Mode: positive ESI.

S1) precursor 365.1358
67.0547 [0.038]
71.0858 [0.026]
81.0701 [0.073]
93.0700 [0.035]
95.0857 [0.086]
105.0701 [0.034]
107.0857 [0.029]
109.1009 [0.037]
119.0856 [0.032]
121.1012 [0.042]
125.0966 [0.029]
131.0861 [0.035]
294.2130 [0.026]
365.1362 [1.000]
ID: Tentative composition C20H22NaO5+. Retention 272 s.
Fragment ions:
67.0547 = C5H7+
71.0858 = C5H11+
81.0701 = C6H9+
93.0700 = C7H9+
95.0857 = C7H11+
105.0701 = C8H9+
107.0857 = C8H11+
109.1009 = C8H13+
119.0856 = C9H11+
121.1012 = C9H13+
125.0966 = C8H13O+
131.0861 = C10H11+
365.1362 = precursor

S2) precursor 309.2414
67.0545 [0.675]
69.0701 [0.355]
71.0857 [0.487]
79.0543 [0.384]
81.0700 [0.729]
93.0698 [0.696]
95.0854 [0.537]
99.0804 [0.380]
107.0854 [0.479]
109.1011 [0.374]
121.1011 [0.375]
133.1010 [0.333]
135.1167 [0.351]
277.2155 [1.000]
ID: A weak lead: FA 18:3;O methyl ester, C19H32O3, [M+H]+. Retention 272 s.
Fragment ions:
67.0545 = C5H7+
69.0701 = C5H9+
71.0857 = C5H11+
79.0543 = C6H7+
81.0700 = C6H9+
93.0698 = C7H9+
95.0854 = C7H11+
99.0804 = C6H11O+
107.0854 = C8H11+
109.1011 = C8H13+
121.1011 = C9H13+
133.1010 = C10H13+
135.1167 = C10H15+
277.2155 = C18H29O2+ loss of CH4O

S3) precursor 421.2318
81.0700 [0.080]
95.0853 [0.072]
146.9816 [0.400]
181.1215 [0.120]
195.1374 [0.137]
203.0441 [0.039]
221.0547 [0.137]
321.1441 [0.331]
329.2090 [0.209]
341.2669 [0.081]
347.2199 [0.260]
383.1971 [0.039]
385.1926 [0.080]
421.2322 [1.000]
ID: Likely Tri(butoxyethyl)phosphate, CCCCOCCOP(=O)(OCCOCCCC)OCCOCCCC (C18H39O7P, [M+Na]+). Retention 273 s.
Fragment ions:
81.0700 = C6H9+
95.0853 = C7H11+
146.9816 = C2H5NaO4P+
181.1215 = C11H17O2+
195.1374 = C12H19O2+
203.0441 = C6H13NaO4P+
221.0547 = C6H15NaO5P+
321.1441 = C12H27NaO6P+
329.2090 = C14H34O6P+ loss of C4H5NaO
341.2669 = C18H38NaO4+ loss of HPO3
421.2322 = precursor
Candidates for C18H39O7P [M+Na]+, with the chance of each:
0.78 Tri(butoxyethyl)phosphate, CCCCOCCOP(=O)(OCCOCCCC)OCCOCCCC
0.06 tris(6-hydroxyhexyl) phosphate, O=P(OCCCCCCO)(OCCCCCCO)OCCCCCCO
0.05 tris[2-(2-methylpropoxy)ethyl] phosphate, CC(C)COCCOP(=O)(OCCOCC(C)C)OCCOCC(C)C
0.11 none of these

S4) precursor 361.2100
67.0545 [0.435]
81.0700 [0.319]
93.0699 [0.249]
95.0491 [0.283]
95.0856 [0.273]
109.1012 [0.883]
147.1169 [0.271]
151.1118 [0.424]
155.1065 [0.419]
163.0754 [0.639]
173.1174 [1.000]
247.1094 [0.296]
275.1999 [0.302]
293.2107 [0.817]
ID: Fragments with one fitting formula: 147.1169 C11H15+, 109.1012 C8H13+, 95.0856 C7H11+, 93.0699 C7H9+, 81.0700 C6H9+, 67.0545 C5H7+. Tentative formulas, best first: C20H29N2O4+ (92% of fragment height). Retention 273 s.

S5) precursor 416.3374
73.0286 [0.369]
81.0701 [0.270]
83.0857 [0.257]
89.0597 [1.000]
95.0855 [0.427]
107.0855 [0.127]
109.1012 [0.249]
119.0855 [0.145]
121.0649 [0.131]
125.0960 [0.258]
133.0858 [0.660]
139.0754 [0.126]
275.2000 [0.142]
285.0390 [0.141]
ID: Likely formula C23H42O5 ([M+NH4]+, ion C23H46NO5+). Retention 274 s.
Fragment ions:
73.0286 = C3H5O2+
81.0701 = C6H9+
83.0857 = C6H11+
95.0855 = C7H11+
107.0855 = C8H11+
109.1012 = C8H13+
119.0855 = C9H11+
121.0649 = C8H9O+
125.0960 = C8H13O+
139.0754 = C8H11O2+

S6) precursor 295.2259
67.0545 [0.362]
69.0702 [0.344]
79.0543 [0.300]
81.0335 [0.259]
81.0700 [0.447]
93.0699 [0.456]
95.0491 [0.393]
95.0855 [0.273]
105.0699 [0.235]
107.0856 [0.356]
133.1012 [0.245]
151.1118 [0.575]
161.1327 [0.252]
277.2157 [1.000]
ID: A weak lead: FA 18:3;O, C18H30O3, [M+H]+. Retention 274 s.
Fragment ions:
67.0545 = C5H7+
69.0702 = C5H9+
79.0543 = C6H7+
81.0335 = C5H5O+
81.0700 = C6H9+
93.0699 = C7H9+
95.0491 = C6H7O+
95.0855 = C7H11+
105.0699 = C8H9+
107.0856 = C8H11+
133.1012 = C10H13+
151.1118 = C10H15O+
161.1327 = C12H17+
277.2157 = C18H29O2+ loss of H2O

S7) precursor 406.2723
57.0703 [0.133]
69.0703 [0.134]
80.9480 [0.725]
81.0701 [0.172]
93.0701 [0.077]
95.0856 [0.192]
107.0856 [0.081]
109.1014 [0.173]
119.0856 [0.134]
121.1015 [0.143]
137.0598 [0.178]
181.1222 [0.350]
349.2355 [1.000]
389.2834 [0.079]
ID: Fragments with one fitting formula: 121.1015 C9H13+, 119.0856 C9H11+, 109.1014 C8H13+, 107.0856 C8H11+, 95.0856 C7H11+, 93.0701 C7H9+, 81.0701 C6H9+, 69.0703 C5H9+, 57.0703 C4H9+. Retention 275 s.

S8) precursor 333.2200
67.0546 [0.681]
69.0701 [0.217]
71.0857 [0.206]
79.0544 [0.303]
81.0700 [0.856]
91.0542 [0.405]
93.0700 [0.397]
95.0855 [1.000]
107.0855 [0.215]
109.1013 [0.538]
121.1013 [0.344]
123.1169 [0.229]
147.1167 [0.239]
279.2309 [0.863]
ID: Fragments with one fitting formula: 147.1167 C11H15+, 123.1169 C9H15+, 121.1013 C9H13+, 109.1013 C8H13+, 107.0855 C8H11+, 95.0855 C7H11+, 93.0700 C7H9+, 91.0542 C7H7+, 81.0700 C6H9+, 79.0544 C6H7+, 71.0857 C5H11+, 69.0701 C5H9+, 67.0546 C5H7+. Commonly read as 91.0542 (benzyl or tropylium), though other structures fit. Retention 275 s.

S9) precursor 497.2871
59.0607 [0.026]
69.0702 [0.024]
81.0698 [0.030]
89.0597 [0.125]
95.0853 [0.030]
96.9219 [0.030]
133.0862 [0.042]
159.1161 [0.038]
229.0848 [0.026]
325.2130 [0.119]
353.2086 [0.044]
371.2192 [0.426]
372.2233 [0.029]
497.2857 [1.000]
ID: Likely formula C28H42O6 ([M+Na]+, ion C28H42NaO6+). Retention 277 s.
Fragment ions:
69.0702 = C5H9+
81.0698 = C6H9+
95.0853 = C7H11+
159.1161 = C12H15+
325.2130 = C20H30NaO2+
353.2086 = C21H30NaO3+
371.2192 = C21H32NaO4+
497.2857 = precursor

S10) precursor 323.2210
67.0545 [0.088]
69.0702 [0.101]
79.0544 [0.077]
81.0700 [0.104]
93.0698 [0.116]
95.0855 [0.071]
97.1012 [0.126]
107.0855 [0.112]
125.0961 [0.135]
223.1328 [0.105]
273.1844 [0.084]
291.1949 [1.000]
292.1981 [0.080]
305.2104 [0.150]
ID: A weak lead: FA 18:4;O2 methyl ester, C19H30O4, [M+H]+. Retention 277 s.
Fragment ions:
67.0545 = C5H7+
69.0702 = C5H9+
79.0544 = C6H7+
81.0700 = C6H9+
93.0698 = C7H9+
95.0855 = C7H11+
97.1012 = C7H13+
107.0855 = C8H11+
125.0961 = C8H13O+
223.1328 = C13H19O3+
273.1844 = C18H25O2+ loss of CH6O2
291.1949 = C18H27O3+ loss of CH4O
305.2104 = C19H29O3+ loss of H2O

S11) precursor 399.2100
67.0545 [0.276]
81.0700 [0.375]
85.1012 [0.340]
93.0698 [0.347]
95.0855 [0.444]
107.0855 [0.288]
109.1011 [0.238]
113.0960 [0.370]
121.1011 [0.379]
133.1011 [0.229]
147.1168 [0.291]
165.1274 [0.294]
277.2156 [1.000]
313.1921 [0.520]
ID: Fragments with one fitting formula: 147.1168 C11H15+, 133.1011 C10H13+, 121.1011 C9H13+, 109.1011 C8H13+, 107.0855 C8H11+, 95.0855 C7H11+, 93.0698 C7H9+, 85.1012 C6H13+, 81.0700 C6H9+, 67.0545 C5H7+. Tentative formulas, best first: C24H32O3P+ (100% of fragment height). Retention 277 s.

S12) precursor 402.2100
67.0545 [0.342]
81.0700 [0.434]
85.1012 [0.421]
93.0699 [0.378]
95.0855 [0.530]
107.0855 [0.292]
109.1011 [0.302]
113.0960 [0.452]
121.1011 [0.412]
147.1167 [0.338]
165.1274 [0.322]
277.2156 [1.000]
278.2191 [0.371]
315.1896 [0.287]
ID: Fragments with one fitting formula: 147.1167 C11H15+, 121.1011 C9H13+, 109.1011 C8H13+, 107.0855 C8H11+, 95.0855 C7H11+, 93.0699 C7H9+, 85.1012 C6H13+, 81.0700 C6H9+, 67.0545 C5H7+. Tentative formulas, best first: C19H32NO8+ (86% of fragment height). Retention 277 s.

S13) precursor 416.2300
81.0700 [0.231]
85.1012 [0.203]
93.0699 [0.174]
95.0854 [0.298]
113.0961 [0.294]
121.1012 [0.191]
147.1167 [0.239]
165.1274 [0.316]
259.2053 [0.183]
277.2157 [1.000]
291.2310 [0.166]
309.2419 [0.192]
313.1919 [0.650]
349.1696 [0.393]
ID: Fragments with one fitting formula: 147.1167 C11H15+, 121.1012 C9H13+, 95.0854 C7H11+, 93.0699 C7H9+, 85.1012 C6H13+, 81.0700 C6H9+. Retention 278 s.

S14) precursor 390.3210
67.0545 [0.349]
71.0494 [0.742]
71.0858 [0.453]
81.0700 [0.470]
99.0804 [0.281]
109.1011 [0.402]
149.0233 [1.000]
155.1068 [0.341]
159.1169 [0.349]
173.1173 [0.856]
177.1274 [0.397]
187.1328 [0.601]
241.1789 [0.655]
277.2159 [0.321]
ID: Likely formula C21H40O5 ([M+NH4]+, ion C21H44NO5+). Class: Fatty Acyls. Retention 279 s.
Fragment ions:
67.0545 = C5H7+
71.0494 = C4H7O+
71.0858 = C5H11+
81.0700 = C6H9+
99.0804 = C6H11O+
109.1011 = C8H13+
155.1068 = C9H15O2+
159.1169 = C12H15+
173.1173 = C9H17O3+
177.1274 = C12H17O+
187.1328 = C10H19O3+
277.2159 = C18H29O2+

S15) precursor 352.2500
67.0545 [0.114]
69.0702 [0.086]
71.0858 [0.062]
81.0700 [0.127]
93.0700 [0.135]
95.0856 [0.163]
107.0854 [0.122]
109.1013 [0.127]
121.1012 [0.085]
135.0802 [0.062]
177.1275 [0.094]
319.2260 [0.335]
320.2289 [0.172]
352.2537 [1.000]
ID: The ion is C20H34NO4+. Retention 279 s.
Fragment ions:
67.0545 = C5H7+
69.0702 = C5H9+
71.0858 = C5H11+
81.0700 = C6H9+
93.0700 = C7H9+
95.0856 = C7H11+
107.0854 = C8H11+
109.1013 = C8H13+
121.1012 = C9H13+
135.0802 = C9H11O+
177.1275 = C12H17O+

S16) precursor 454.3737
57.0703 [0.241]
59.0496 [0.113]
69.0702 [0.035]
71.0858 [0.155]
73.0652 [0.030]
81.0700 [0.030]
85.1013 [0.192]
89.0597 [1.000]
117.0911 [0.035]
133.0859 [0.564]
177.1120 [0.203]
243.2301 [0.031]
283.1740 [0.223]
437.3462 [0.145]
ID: [M+NH4]+ of C23H48O7; a weak lead is CCCCCCCCCCCOCCOCCOCCOCCOCCOCCO or something close to it. Class: Organooxygen compounds. Retention 280 s.
Fragment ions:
57.0703 = C4H9+
59.0496 = C3H7O+
71.0858 = C5H11+
85.1013 = C6H13+
89.0597 = C4H9O2+
133.0859 = C6H13O3+
177.1120 = C8H17O4+
283.1740 = C12H27O7+
437.3462 = C23H49O7+ loss of NH3
Candidates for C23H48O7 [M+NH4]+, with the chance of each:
0.67 CCCCCCCCCCCOCCOCCOCCOCCOCCOCCO
0.33 none of these

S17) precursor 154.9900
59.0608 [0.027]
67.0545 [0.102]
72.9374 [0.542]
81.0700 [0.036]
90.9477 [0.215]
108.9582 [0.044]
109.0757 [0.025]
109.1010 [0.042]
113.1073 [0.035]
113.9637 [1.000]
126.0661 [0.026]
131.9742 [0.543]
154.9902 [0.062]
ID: Reads as inorganic or metal-containing ion. Retention 281 s.

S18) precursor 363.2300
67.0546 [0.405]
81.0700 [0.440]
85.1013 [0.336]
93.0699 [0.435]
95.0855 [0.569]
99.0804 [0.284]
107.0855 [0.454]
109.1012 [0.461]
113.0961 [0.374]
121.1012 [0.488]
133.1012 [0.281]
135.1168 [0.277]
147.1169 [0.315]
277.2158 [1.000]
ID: Fragments with one fitting formula: 147.1169 C11H15+, 135.1168 C10H15+, 133.1012 C10H13+, 121.1012 C9H13+, 109.1012 C8H13+, 107.0855 C8H11+, 95.0855 C7H11+, 93.0699 C7H9+, 85.1013 C6H13+, 81.0700 C6H9+, 67.0546 C5H7+. Tentative formulas, best first: C25H31O2+ (96% of fragment height). Retention 281 s.

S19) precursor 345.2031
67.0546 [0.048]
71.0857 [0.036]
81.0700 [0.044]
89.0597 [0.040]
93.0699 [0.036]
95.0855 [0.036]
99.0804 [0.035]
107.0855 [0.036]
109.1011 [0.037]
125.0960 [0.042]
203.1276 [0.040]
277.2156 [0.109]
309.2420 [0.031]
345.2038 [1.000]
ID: Likely formula C19H30O4 ([M+Na]+, ion C19H30NaO4+). Retention 281 s.
Fragment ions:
67.0546 = C5H7+
71.0857 = C5H11+
81.0700 = C6H9+
93.0699 = C7H9+
95.0855 = C7H11+
99.0804 = C6H11O+
107.0855 = C8H11+
109.1011 = C8H13+
125.0960 = C8H13O+
203.1276 = C10H19O4+
277.2156 = C18H29O2+ loss of CHNaO2
345.2038 = precursor

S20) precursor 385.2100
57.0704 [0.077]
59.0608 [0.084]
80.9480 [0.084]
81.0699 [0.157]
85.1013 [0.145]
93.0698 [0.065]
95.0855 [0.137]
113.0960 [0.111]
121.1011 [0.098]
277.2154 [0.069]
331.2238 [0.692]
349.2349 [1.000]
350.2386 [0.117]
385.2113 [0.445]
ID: Neutral losses: HCl to 349.2349. Fragments with one fitting formula: 121.1011 C9H13+, 95.0855 C7H11+, 93.0698 C7H9+, 85.1013 C6H13+, 81.0699 C6H9+, 59.0608 C2H7N2+, 57.0704 C4H9+. Retention 282 s.

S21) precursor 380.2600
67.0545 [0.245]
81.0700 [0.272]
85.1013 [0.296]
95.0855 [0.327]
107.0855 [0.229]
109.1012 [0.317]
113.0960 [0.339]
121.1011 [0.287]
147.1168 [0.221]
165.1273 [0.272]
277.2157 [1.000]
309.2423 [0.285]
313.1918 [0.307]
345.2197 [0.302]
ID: Fragments with one fitting formula: 147.1168 C11H15+, 121.1011 C9H13+, 109.1012 C8H13+, 107.0855 C8H11+, 95.0855 C7H11+, 85.1013 C6H13+, 81.0700 C6H9+, 67.0545 C5H7+. Tentative formulas, best first: C25H34NO2+ (77% of fragment height). Retention 283 s.

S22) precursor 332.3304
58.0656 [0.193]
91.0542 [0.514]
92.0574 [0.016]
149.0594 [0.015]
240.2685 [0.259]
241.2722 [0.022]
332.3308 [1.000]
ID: Likely Benzyl-dimethyl-tetradecylammonium, CCCCCCCCCCCCCC[N+](C)(C)Cc1ccccc1 or a close isomer (C23H42N, [M]+). Class: Benzene and substituted derivatives. Retention 283 s.
Fragment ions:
58.0656 = C3H8N+
91.0542 = C7H7+
240.2685 = C16H34N+ loss of C7H8
332.3308 = precursor
Candidates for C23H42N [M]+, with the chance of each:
0.86 Benzyl-dimethyl-tetradecylammonium, CCCCCCCCCCCCCC[N+](C)(C)Cc1ccccc1
0.14 none of these

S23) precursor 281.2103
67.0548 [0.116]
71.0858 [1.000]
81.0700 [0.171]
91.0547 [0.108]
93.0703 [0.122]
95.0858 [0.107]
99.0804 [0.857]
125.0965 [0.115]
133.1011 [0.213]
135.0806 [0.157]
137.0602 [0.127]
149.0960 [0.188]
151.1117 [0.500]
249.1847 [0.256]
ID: A weak lead: FA 16:3;O methyl ester, C17H28O3, [M+H]+. Retention 284 s.
Fragment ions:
67.0548 = C5H7+
71.0858 = C5H11+
81.0700 = C6H9+
91.0547 = C7H7+
93.0703 = C7H9+
95.0858 = C7H11+
99.0804 = C6H11O+
125.0965 = C8H13O+
133.1011 = C10H13+
135.0806 = C9H11O+
137.0602 = C8H9O2+
149.0960 = C10H13O+
151.1117 = C10H15O+
249.1847 = C16H25O2+ loss of CH4O

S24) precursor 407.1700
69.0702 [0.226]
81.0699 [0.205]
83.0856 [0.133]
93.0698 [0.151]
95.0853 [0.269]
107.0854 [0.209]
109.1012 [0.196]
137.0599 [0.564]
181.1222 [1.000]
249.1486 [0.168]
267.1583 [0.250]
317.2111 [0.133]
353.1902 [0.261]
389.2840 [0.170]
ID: Tentative formulas, best first: C21H27O8+ (82% of fragment height); C22H23N4O4+ (82% of fragment height). The first would be C21H26O8 as [M+H]+. If C21H27O8+: assigned ions: 267.1583 C15H23O4+, 249.1486 C15H21O3+, 181.1222 C11H17O2+, 137.0599 C8H9O2+, 109.1012 C8H13+, 107.0854 C8H11+, 95.0853 C7H11+, 93.0698 C7H9+, 83.0856 C6H11+, 81.0699 C6H9+, 69.0702 C5H9+. Retention 284 s.

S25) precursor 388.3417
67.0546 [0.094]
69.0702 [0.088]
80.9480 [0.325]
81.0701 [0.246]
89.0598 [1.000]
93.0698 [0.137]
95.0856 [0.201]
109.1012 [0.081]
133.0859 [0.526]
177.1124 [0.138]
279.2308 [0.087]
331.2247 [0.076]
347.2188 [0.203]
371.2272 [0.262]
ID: Likely formula C22H42O4 ([M+NH4]+, ion C22H46NO4+). Retention 285 s.
Fragment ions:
67.0546 = C5H7+
69.0702 = C5H9+
81.0701 = C6H9+
93.0698 = C7H9+
95.0856 = C7H11+
109.1012 = C8H13+

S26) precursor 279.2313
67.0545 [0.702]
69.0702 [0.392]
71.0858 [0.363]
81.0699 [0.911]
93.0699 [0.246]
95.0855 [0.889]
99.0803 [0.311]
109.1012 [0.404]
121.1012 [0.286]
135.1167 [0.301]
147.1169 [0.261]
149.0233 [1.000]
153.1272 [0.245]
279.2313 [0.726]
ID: The ion is C18H31O2+. Class: Fatty Acyls. Retention 285 s.
Fragment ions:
67.0545 = C5H7+
69.0702 = C5H9+
71.0858 = C5H11+
81.0699 = C6H9+
93.0699 = C7H9+
95.0855 = C7H11+
99.0803 = C6H11O+
109.1012 = C8H13+
121.1012 = C9H13+
135.1167 = C10H15+
147.1169 = C11H15+
153.1272 = C10H17O+
279.2313 = precursor

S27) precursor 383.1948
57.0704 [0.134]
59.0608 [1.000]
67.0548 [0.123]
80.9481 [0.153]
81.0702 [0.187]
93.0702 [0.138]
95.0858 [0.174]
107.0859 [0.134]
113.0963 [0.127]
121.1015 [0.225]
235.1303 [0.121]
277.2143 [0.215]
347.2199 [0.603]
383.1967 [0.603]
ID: Likely formula C19H33ClO4 ([M+Na]+, ion C19H33ClNaO4+). This scan alone may not settle the call. Retention 285 s.
Fragment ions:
57.0704 = C4H9+
67.0548 = C5H7+
81.0702 = C6H9+
93.0702 = C7H9+
95.0858 = C7H11+
107.0859 = C8H11+
113.0963 = C7H13O+
121.1015 = C9H13+
235.1303 = C12H20NaO3+
277.2143 = C16H30NaO2+
347.2199 = C19H32NaO4+ loss of HCl
383.1967 = precursor

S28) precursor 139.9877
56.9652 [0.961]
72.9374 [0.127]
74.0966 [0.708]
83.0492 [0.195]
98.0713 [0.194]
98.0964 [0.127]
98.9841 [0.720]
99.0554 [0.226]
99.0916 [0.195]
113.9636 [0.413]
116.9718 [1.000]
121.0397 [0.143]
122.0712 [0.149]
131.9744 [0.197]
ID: Reads as inorganic or metal-containing ion. Retention 286 s.

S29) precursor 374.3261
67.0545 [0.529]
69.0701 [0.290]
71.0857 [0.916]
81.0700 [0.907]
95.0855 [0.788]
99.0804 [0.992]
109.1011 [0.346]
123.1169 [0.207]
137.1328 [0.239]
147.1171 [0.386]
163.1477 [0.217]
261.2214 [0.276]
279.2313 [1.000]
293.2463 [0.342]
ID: Likely formula C21H40O4 ([M+NH4]+, ion C21H44NO4+). Retention 286 s.
Fragment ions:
67.0545 = C5H7+
69.0701 = C5H9+
71.0857 = C5H11+
81.0700 = C6H9+
95.0855 = C7H11+
99.0804 = C6H11O+
109.1011 = C8H13+
123.1169 = C9H15+
137.1328 = C10H17+
147.1171 = C11H15+
163.1477 = C12H19+
261.2214 = C18H29O+
279.2313 = C18H31O2+ loss of C3H13NO2
293.2463 = C19H33O2+ loss of C2H11NO2

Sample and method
Source given for the study: environmental samples
Acquired on: Q Exactive
Preparation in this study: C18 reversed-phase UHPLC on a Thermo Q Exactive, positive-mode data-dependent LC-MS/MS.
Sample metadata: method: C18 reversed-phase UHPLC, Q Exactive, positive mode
Study: EMP 500 Metabolomics
